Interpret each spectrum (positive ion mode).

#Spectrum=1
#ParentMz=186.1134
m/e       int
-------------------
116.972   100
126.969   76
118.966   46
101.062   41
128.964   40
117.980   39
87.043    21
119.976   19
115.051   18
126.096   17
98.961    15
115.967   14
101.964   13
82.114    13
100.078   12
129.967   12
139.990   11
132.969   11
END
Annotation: Best ion formula, uncertain: C9H16NO3+. The call may need more than this one scan. Some main peaks are unassigned, so the spectrum may be mixed. RT = 11.7 min

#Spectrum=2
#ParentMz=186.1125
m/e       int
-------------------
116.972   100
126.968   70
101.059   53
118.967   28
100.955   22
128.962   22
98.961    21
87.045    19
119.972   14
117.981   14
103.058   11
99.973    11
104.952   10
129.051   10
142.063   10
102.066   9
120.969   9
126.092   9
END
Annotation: Best ion formula, uncertain: C9H16NO3+. The call may need more than this one scan. Some main peaks are unassigned, so the spectrum may be mixed. RT = 12.3 min

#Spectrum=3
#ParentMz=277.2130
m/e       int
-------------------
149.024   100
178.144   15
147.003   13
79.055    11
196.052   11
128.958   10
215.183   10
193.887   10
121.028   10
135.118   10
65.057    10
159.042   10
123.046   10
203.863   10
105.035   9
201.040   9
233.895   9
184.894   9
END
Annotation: Best ion formula, uncertain: C18H29O2+. This scan alone may not settle the call. Some main peaks are unassigned, so the spectrum may be mixed. RT = 8.0 min

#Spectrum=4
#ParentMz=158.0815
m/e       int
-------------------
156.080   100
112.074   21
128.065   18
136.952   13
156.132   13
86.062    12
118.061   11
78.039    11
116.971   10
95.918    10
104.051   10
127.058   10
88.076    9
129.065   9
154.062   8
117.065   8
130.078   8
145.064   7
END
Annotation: Best ion formula, uncertain: C7H12NO3+. This scan alone may not settle the call. Some main peaks are unassigned, so the spectrum may be mixed. RT = 10.9 min

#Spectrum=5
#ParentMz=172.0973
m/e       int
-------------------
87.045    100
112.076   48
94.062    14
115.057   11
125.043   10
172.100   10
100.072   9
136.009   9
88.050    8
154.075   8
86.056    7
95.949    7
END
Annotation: Ion C8H14NO3+, likely [M+H]+ of C8H13NO3; structure open. This scan alone may not settle the call. RT = 10.8 min.
Peaks: m/z 87.045 C4H7O2+ loss of C4H7NO; m/z 112.076 C6H10NO+ loss of C2H4O2

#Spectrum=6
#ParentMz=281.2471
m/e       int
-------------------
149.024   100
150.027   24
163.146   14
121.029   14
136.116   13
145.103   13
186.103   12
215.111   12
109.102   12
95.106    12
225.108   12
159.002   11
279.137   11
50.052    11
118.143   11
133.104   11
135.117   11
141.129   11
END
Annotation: Best ion formula, uncertain: C18H33O2+. This scan alone may not settle the call. Some main peaks are unassigned, so the spectrum may be mixed. RT = 7.5 min

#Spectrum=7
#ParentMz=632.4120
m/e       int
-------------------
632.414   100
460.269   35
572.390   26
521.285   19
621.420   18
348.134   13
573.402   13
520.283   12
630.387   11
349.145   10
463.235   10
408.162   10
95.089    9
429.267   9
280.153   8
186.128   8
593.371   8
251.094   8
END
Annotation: Best ion formula, uncertain: C34H59NNaO8+. This scan alone may not settle the call. RT = 8.7 min.
Peaks: m/z 186.128 C13H16N+; m/z 408.162 C18H27NNaO8+; m/z 429.267 C24H38NaO5+; m/z 460.269 C24H39NNaO6+; m/z 463.235 C23H36NaO8+; m/z 520.283 C26H43NNaO8+; m/z 572.390 C32H55NNaO6+ loss of C2H4O2; m/z 632.414 C34H59NNaO8+ (precursor)

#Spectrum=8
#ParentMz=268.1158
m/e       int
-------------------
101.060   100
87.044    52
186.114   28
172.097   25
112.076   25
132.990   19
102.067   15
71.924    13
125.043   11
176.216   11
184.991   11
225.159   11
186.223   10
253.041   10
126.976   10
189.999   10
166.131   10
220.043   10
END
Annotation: Tentative formulas, best first: C13H18NO5+ (48% of fragment height). By mass alone: 87.044 C4H7O2+. RT = 11.5 min

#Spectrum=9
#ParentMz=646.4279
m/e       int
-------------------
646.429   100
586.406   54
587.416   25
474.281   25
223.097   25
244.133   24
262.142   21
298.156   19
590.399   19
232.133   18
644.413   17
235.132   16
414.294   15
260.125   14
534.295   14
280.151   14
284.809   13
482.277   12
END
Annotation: Best ion formula, uncertain: C35H61NNaO8+. This scan alone may not settle the call. RT = 9.4 min.
Peaks: m/z 223.097 C12H15O4+; m/z 260.125 C13H19NNaO3+; m/z 280.151 C13H23NNaO4+; m/z 474.281 C25H41NNaO6+; m/z 586.406 C33H57NNaO6+ loss of C2H4O2; m/z 646.429 C35H61NNaO8+ (precursor)

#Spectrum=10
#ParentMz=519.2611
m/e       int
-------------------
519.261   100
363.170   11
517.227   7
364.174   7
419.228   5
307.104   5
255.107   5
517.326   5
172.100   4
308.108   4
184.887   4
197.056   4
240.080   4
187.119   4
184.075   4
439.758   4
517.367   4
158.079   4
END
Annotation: Unassigned. RT = 8.7 min

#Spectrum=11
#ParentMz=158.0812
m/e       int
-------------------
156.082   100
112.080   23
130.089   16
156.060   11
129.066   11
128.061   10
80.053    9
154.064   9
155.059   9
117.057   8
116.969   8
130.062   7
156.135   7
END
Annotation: Best ion formula, uncertain: C7H12NO3+. This scan alone may not settle the call. Some main peaks are unassigned, so the spectrum may be mixed. RT = 10.3 min

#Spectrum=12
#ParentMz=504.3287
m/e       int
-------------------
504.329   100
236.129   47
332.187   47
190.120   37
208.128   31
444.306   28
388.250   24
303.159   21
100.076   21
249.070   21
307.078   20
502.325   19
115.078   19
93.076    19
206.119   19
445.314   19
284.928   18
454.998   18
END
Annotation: Ion C27H47NNaO6+, likely [M+Na]+ of C27H47NO6; structure open. This scan alone may not settle the call. RT = 8.6 min.
Peaks: m/z 100.076 C5H10NO+; m/z 190.120 C10H17NNaO+; m/z 206.119 C12H16NO2+; m/z 208.128 C10H19NNaO2+; m/z 303.159 C16H24NaO4+; m/z 332.187 C17H27NNaO4+; m/z 388.250 C21H35NNaO4+; m/z 444.306 C25H43NNaO4+ loss of C2H4O2; m/z 504.329 C27H47NNaO6+ (precursor)

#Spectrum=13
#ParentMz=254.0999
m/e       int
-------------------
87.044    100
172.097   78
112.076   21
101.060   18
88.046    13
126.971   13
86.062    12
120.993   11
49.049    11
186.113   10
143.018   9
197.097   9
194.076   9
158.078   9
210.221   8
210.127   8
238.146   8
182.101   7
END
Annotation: [M+Na]+ of C10H17NO5; best candidate, uncertain: 2-[acetyl(2-acetyloxyethyl)amino]ethyl acetate, CC(=O)OCCN(CCOC(C)=O)C(C)=O. This scan alone may not settle the call. RT = 12.4 min.
Structure candidates for C10H17NO5 [M+Na]+, most likely first: 0.59 2-[acetyl(2-acetyloxyethyl)amino]ethyl acetate, CC(=O)OCCN(CCOC(C)=O)C(C)=O; 0.41 other
Peaks: m/z 87.044 C4H7O2+; m/z 101.060 C5H9O2+; m/z 112.076 C6H10NO+; m/z 158.078 C5H13NNaO3+ loss of C5H4O2; m/z 172.097 C8H14NO3+ loss of C2H3NaO2; m/z 182.101 C6H16NO5+ loss of C4HNa; m/z 186.113 C9H16NO3+ loss of CHNaO2

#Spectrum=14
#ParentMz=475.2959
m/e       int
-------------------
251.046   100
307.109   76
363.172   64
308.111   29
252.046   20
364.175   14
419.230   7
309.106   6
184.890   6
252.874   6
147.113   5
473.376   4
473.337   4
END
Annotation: [M+H]+ of C28H43O4P; best candidate, uncertain: bis(2,4-ditert-butylphenyl) hydrogen phosphate, CC(C)(C)c1ccc(OP(=O)(O)Oc2ccc(C(C)(C)C)cc2C(C)(C)C)c(C(C)(C)C)c1. This scan alone may not settle the call. RT = 8.7 min.
Structure candidates for C28H43O4P [M+H]+, most likely first: 0.63 bis(2,4-ditert-butylphenyl) hydrogen phosphate, CC(C)(C)c1ccc(OP(=O)(O)Oc2ccc(C(C)(C)C)cc2C(C)(C)C)c(C(C)(C)C)c1; 0.37 other
Peaks: m/z 307.109 C16H20O4P+; m/z 363.172 C20H28O4P+; m/z 419.230 C24H36O4P+ loss of C4H8

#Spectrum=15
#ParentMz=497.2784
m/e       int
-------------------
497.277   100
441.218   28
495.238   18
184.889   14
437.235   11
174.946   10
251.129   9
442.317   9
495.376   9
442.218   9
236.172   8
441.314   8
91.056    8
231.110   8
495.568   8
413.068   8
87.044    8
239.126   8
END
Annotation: Best ion formula, uncertain: C28H43NaO4P+. This ion alone may not settle the call. RT = 8.7 min

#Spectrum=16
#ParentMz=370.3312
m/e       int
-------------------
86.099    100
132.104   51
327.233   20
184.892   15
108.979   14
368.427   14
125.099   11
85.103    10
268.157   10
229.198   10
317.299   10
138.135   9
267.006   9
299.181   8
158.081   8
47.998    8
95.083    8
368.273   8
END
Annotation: Ion formula C22H44NO3+; adduct and structure open. Some main peaks are unassigned, so the spectrum may be mixed. RT = 8.6 min

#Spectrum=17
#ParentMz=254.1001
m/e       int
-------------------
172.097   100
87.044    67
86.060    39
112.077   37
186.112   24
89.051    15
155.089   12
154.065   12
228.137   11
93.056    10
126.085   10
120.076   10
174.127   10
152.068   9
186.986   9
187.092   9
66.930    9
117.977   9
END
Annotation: Best ion formula, uncertain: C10H17NNaO5+. Likely class: Carboxylic acids and derivatives. This scan alone may not settle the call. RT = 11.3 min.
Peaks: m/z 86.060 C4H8NO+; m/z 87.044 C4H7O2+; m/z 93.056 C3H9O3+; m/z 112.077 C6H10NO+; m/z 117.977 C2NO5+; m/z 152.068 C6H11NNaO2+; m/z 172.097 C8H14NO3+ loss of C2H3NaO2

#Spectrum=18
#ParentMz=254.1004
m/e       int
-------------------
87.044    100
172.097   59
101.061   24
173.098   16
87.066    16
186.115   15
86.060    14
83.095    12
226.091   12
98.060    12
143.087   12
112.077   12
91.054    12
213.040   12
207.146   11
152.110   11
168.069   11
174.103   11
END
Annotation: Tentative formulas, best first: C12H16NO5+ (62% of fragment height). By mass alone: 87.044 C4H7O2+, 86.060 C4H8NO+. RT = 8.6 min

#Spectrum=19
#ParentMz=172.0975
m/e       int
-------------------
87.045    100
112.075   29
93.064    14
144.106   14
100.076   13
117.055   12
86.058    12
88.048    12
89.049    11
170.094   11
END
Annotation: Best ion formula, uncertain: C8H14NO3+. RT = 12.4 min.
Peaks: m/z 87.045 C4H7O2+ loss of C4H7NO; m/z 100.076 C5H10NO+ loss of C3H4O2; m/z 112.075 C6H10NO+ loss of C2H4O2; m/z 117.055 C5H9O3+ loss of C3H5N

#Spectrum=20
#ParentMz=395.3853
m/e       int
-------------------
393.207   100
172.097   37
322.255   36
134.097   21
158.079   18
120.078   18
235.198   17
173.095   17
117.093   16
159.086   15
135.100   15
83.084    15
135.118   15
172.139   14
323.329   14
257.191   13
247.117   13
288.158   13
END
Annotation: By mass alone: 135.118 C10H15+, 135.100 C6H15O3+, 83.084 C6H11+. RT = 10.1 min

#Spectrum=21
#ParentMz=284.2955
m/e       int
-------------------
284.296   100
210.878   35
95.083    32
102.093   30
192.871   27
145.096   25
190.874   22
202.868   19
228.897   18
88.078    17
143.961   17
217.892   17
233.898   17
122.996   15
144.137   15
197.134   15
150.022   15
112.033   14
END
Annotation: Best ion formula, uncertain: C18H38NO+. Some main peaks are unassigned, so the spectrum may be mixed. RT = 8.8 min

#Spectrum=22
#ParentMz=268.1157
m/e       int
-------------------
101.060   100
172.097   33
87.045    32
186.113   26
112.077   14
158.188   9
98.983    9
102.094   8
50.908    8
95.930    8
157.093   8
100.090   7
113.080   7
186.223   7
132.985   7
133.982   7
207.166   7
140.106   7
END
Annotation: Tentative formulas, best first: C13H18NO5+ (54% of fragment height). By mass alone: 87.045 C4H7O2+. RT = 12.0 min

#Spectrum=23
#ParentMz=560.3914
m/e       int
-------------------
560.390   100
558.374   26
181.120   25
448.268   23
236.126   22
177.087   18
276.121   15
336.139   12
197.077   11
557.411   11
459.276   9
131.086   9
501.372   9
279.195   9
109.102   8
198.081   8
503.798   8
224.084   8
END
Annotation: Best ion formula, uncertain: C31H55NNaO6+. This scan alone may not settle the call. RT = 9.3 min.
Peaks: m/z 109.102 C8H13+; m/z 131.086 C10H11+; m/z 177.087 C9H14NaO2+; m/z 181.120 C9H18NaO2+; m/z 197.077 C8H14NaO4+; m/z 336.139 C15H23NNaO6+; m/z 448.268 C23H39NNaO6+; m/z 459.276 C25H40NaO6+; m/z 560.390 C31H55NNaO6+ (precursor)

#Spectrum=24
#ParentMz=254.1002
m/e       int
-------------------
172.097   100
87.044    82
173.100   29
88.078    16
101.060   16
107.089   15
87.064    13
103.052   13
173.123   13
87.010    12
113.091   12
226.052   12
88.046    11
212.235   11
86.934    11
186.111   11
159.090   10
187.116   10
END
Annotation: Ion C10H17NNaO5+, likely [M+Na]+ of C10H17NO5; structure open. Likely class: Carboxylic acids and derivatives. This scan alone may not settle the call. RT = 10.8 min.
Structure candidates for C10H17NO5 [M+Na]+, most likely first: 0.37 2-[acetyl(2-acetyloxyethyl)amino]ethyl acetate, CC(=O)OCCN(CCOC(C)=O)C(C)=O; 0.63 other
Peaks: m/z 87.044 C4H7O2+; m/z 101.060 C5H9O2+; m/z 172.097 C8H14NO3+ loss of C2H3NaO2

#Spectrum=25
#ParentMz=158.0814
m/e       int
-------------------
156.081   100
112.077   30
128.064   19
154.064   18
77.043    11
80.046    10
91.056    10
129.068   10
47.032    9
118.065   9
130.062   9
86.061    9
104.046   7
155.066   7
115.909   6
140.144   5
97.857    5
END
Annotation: Best ion formula, uncertain: C7H12NO3+. This scan alone may not settle the call. Some main peaks are unassigned, so the spectrum may be mixed. RT = 11.4 min

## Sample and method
Source given for the study: environmental samples
Mass spectrometer: maXis
Study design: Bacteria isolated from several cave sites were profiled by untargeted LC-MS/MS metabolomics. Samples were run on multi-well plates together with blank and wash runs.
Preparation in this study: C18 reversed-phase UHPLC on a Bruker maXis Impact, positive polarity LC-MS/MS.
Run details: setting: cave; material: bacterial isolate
Data set: Cave Bacteria Metabolic Profiling
MassIVE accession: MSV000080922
